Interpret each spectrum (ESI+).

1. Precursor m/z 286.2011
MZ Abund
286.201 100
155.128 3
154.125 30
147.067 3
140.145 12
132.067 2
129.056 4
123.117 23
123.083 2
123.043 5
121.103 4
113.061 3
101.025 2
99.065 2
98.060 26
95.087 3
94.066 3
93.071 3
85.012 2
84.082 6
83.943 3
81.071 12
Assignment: Best ion formula, uncertain: C15H28NO4+. RT = 2.3 min

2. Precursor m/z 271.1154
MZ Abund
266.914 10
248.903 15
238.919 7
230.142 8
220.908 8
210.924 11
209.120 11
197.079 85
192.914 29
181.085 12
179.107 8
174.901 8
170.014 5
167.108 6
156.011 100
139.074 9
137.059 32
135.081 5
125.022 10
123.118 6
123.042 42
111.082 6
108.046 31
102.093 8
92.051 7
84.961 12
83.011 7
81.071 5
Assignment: Fragments with one fitting formula: 135.081 C9H11O+. RT = 2.3 min

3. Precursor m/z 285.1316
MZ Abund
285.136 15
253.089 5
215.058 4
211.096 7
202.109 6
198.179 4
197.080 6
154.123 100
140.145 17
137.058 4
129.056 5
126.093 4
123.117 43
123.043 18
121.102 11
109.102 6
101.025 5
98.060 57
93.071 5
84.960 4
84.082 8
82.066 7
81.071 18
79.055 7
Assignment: Fragments with one fitting formula: 129.056 C6H9O3+, 123.117 C9H15+, 121.102 C9H13+, 98.060 C5H8NO+, 93.071 C7H9+. RT = 2.3 min

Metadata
Species named by the depositors: Bike
MS platform: Q Exactive
Study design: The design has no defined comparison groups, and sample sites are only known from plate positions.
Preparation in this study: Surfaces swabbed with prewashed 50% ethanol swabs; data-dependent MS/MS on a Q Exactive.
Setting: bike and helmet surfaces
Extract: 50% ethanol swab
Material: swab of bike, helmet or lock surface
Project: Wide MS Course Human Habitat Group 1
